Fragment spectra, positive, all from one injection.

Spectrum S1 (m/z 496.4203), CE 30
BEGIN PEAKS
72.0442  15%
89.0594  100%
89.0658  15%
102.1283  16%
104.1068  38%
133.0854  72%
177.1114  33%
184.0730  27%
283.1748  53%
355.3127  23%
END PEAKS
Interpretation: Best ion formula, uncertain: C26H58NO7+. This scan alone may not settle the call. Estimated probability 0.90. The spectrum may be mixed. tR 238 s.
Peak assignments: 283.1748 C12H27O7+

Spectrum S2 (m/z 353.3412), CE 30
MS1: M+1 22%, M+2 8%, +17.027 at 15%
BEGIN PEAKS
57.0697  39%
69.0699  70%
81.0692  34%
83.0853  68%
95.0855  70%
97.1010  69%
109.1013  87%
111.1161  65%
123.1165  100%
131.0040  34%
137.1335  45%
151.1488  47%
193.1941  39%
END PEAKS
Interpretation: Ion C23H45O2+, likely [M+H]+ of C23H44O2; structure open. Estimated probability 0.85. tR 237 s.
Peak assignments: 57.0697 C4H9+; 69.0699 C5H9+; 81.0692 C6H9+; 83.0853 C6H11+; 95.0855 C7H11+; 97.1010 C7H13+; 109.1013 C8H13+; 111.1161 C8H15+; 123.1165 C9H15+; 193.1941 C14H25+ (C9H20O2 lost)

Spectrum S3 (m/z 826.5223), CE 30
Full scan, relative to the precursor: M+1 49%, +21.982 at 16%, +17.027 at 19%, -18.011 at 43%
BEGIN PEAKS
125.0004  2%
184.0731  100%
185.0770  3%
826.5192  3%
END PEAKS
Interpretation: Best ion formula, uncertain: C44H77NO11P+. Estimated probability 0.57. tR 237 s.
Peak assignments: 184.0731 C5H15NO4P+; 826.5192 C44H77NO11P+ (precursor)

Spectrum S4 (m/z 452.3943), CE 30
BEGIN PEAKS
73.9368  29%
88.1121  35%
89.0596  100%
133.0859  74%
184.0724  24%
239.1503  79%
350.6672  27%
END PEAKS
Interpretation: Best ion formula, uncertain: C24H54NO6+. Class: Organooxygen compounds. Estimated probability 0.80. The spectrum may be mixed. tR 236 s.

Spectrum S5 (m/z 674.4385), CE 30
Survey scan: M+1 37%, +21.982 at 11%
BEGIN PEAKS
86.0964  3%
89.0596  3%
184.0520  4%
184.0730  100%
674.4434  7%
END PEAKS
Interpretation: A weak lead: PS O-29:3, C35H64NO9P, [M+H]+. Estimated probability 0.65. tR 237 s.
Peak assignments: 184.0730 C5H15NO4P+; 674.4434 C35H65NO9P+ (precursor)

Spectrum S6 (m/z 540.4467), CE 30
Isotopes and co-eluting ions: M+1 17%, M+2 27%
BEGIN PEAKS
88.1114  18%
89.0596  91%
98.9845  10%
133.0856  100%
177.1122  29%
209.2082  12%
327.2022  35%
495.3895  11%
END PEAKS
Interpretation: Tentatively CCCCCCCCCCCCCCOCCOCCOCCOCCOCCOCCOCCO or a related isomer (C28H58O8, [M+NH4]+). Class: Organooxygen compounds. Estimated probability 0.59. tR 238 s.
Candidates for C28H58O8 [M+NH4]+, with the chance of each: CCCCCCCCCCCCCCOCCOCCOCCOCCOCCOCCOCCO 0.59; not listed 0.41
Peak assignments: 495.3895 C26H55O8+ (C2H7N lost)

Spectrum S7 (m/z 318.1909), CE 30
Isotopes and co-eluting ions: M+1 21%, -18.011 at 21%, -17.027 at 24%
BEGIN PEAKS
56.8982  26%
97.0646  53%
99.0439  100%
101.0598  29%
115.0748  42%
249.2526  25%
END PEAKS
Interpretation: Best ion formula, uncertain: C15H28NO6+. Estimated probability 0.87. tR 237 s.
Peak assignments: 97.0646 C6H9O+; 99.0439 C5H7O2+; 101.0598 C5H9O2+; 115.0748 C6H11O2+

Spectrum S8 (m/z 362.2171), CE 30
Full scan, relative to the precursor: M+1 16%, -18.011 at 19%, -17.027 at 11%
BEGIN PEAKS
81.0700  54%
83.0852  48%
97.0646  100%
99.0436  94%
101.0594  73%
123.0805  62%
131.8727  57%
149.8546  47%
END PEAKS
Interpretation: Best ion formula, uncertain: C17H32NO7+. This scan alone may not settle the call. Estimated probability 0.83. tR 237 s.
Peak assignments: 81.0700 C6H9+; 83.0852 C6H11+; 97.0646 C6H9O+; 99.0436 C5H7O2+; 101.0594 C5H9O2+; 123.0805 C8H11O+

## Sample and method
Organism or sample type: Caenorhabditis elegans
Instrument: Thermo Orbitrap ID-X Tribrid
Study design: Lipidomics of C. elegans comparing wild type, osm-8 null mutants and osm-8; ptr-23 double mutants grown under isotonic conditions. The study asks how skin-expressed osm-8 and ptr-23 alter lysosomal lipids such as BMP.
Material: whole worms (day 1 adults)
Genotype: osm-8(dr170) ptr-23(dr180) double mutant
Method: positive mode lipidomics, C18
Medium: NGM plates with OP50, 51 mM NaCl
Time: day 1 adult
Dataset: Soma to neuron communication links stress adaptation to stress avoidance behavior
